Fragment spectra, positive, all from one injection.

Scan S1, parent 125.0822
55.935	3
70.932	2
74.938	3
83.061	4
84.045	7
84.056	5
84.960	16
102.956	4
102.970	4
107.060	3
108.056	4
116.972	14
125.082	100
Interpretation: Losses from the precursor: NH3 to 108.056. Low-mass fragments fit 108.056 C5H6N3+, 84.056 C3H6N3+, 84.045 C4H6NO+, 83.061 C4H7N2+. Commonly read as 84.045 (glutamate or glutamine fragment), though other structures fit. Retention 8.1 min.

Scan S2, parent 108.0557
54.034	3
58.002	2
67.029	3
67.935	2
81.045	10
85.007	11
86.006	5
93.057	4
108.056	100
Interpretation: Best ion formula, uncertain: C5H6N3+. Retention 7.8 min.

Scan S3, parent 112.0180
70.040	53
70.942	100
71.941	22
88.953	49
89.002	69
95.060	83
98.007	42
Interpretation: Not annotated. Retention 7.8 min.

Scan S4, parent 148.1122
65.941	7
88.953	5
97.008	8
105.070	100	C8H9+ (loss of C2H5N)
123.965	9
124.015	15
124.968	6
124.977	5
125.019	11
130.029	20
148.112	14	C10H14N+ precursor
Interpretation: Best ion formula, uncertain: C10H14N+. Retention 12.2 min.

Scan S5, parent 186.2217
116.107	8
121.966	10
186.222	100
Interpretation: Best ion formula, uncertain: C12H28N+. This scan alone may not settle the call. Retention 8.2 min.

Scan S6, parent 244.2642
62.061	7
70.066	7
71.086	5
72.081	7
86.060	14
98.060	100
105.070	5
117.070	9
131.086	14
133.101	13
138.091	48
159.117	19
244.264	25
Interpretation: Best ion formula, uncertain: C15H34NO+. Retention 5.3 min.

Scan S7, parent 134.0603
64.928	6
106.065	16	C7H8N+ (loss of CO)
106.861	2
107.050	3	C7H7O+ (loss of HCN)
123.965	6
134.060	100	C8H8NO+ precursor
Interpretation: C8H8NO+; most likely C8H7NO as [M+H]+. No structure assigned. Retention 4.9 min.
Chance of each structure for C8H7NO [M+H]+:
- 0.36 2-Oxindole, O=C1Cc2ccccc2N1
- 0.64 other

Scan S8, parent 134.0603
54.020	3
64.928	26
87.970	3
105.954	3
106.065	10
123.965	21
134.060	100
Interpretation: The ion is C8H8NO+. Retention 6.0 min.

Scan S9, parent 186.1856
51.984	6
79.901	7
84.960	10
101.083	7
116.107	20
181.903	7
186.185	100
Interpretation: Best ion formula, uncertain: C11H24NO+. Retention 5.0 min.

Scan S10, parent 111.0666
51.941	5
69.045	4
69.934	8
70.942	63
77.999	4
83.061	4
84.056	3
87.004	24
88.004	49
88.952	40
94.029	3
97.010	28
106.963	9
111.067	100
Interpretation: Best ion formula, uncertain: C4H7N4+. Some main peaks are unassigned, so the spectrum may be mixed. Retention 12.3 min.

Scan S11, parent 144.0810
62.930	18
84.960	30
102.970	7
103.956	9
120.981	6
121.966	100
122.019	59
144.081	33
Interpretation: Best ion formula, uncertain: C10H10N+. This spectrum alone may not be enough to confirm it. Some main peaks are unassigned, so the spectrum may be mixed. Retention 5.5 min.

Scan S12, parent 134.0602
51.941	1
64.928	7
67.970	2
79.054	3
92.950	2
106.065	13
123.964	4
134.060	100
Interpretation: The ion is C8H8NO+. Retention 5.3 min.

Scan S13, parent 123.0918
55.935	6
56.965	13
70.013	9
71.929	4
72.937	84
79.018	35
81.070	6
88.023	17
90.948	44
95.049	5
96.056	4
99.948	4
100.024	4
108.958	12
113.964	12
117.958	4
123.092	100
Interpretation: Likely inorganic or metal-containing ion. Retention 8.2 min.

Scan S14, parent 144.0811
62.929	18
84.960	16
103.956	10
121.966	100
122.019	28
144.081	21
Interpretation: Likely inorganic or metal-containing ion. Retention 6.3 min.

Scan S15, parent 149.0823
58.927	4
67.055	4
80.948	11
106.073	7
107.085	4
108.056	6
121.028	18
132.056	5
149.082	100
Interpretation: Best ion formula, uncertain: C7H9N4+. This spectrum alone may not be enough to confirm it. Retention 8.2 min.

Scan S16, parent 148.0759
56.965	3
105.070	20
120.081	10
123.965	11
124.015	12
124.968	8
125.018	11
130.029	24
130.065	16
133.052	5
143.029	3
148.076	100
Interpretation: C9H10NO+; most likely C9H9NO as [M+H]+. No structure assigned. Retention 5.4 min.

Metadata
Instrument: Q Exactive
Study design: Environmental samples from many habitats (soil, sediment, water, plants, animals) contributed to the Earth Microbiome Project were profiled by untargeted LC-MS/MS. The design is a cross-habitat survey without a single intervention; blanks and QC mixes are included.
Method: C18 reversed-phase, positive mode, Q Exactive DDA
Run type: blank
Project: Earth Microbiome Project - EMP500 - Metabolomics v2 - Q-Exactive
